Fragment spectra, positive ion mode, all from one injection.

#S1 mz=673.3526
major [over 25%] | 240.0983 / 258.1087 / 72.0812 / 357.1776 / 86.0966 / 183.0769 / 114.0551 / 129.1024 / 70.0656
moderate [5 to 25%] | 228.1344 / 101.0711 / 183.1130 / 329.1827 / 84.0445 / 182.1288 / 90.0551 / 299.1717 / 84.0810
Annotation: Likely formula C28H48N8O11 ([M+H]+, ion C28H49N8O11+). Retention 2.5 min.

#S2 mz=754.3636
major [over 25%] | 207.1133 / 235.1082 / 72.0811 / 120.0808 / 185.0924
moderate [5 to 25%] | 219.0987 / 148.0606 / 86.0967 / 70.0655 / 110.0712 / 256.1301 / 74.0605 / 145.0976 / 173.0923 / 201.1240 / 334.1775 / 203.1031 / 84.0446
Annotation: Likely formula C33H51N7O13 ([M+H]+, ion C33H52N7O13+). Likely class: Carboxylic acids and derivatives. Retention 2.5 min.

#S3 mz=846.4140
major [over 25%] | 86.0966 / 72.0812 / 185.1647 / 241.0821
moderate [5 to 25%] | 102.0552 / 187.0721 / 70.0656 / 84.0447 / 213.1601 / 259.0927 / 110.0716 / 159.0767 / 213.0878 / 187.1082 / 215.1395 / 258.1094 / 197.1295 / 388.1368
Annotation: Small ions: 102.0552 C4H8NO2+, 86.0966 C5H12N+, 72.0812 C4H10N+. Possible markers: 86.0966 (leucine or isoleucine immonium). Retention 2.6 min.

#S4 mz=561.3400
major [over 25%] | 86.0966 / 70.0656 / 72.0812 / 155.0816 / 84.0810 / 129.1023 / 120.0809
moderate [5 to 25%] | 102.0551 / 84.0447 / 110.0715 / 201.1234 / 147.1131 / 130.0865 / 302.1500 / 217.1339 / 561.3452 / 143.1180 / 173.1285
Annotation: Small ions: 86.0966 C5H12N+, 72.0812 C4H10N+, 70.0656 C4H8N+. Possible markers: 86.0966 (leucine or isoleucine immonium), 70.0656 (proline immonium). Formula candidates: C28H45N6O6+ (100% of fragment height). Retention 2.5 min.

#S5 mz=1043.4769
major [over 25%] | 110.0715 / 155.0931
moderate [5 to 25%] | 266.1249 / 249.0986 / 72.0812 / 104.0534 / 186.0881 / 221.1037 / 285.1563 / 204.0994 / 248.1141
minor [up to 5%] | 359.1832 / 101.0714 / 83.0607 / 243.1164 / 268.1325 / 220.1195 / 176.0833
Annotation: Tentative composition C42H71N14O13S2+. Retention 2.5 min.

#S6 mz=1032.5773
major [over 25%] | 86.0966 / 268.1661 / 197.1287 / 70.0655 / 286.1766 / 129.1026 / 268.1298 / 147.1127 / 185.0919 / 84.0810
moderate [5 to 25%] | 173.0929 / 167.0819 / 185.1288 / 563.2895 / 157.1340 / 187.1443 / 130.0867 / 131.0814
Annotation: Small ions: 147.1127 C6H15N2O2+, 86.0966 C5H12N+, 70.0655 C4H8N+. Possible markers: 86.0966 (leucine or isoleucine immonium), 70.0655 (proline immonium). Retention 2.7 min.

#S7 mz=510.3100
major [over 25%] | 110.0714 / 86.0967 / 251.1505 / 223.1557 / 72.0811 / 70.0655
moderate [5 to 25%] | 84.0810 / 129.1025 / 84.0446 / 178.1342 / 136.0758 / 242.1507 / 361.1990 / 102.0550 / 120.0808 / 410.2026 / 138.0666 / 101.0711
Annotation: Small ions: 110.0714 C5H8N3+, 86.0967 C5H12N+, 72.0811 C4H10N+. Possible markers: 110.0714 (histidine immonium), 86.0967 (leucine or isoleucine immonium). Retention 2.5 min.

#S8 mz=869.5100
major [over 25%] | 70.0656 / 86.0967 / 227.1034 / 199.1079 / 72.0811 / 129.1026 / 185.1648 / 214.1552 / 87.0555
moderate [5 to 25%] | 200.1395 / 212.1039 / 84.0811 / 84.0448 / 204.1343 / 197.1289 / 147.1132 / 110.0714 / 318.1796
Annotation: Tentative composition C39H69N10O12+. Retention 2.6 min.

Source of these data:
Organism: Mus musculus
Mass spectrometer: Q Exactive
Study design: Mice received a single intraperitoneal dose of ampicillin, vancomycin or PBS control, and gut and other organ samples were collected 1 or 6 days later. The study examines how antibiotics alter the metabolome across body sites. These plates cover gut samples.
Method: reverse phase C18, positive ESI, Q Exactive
Extract: methanol-water (1:1)
Material: colon
Study: ABX 3D Mouse Plates 1-16
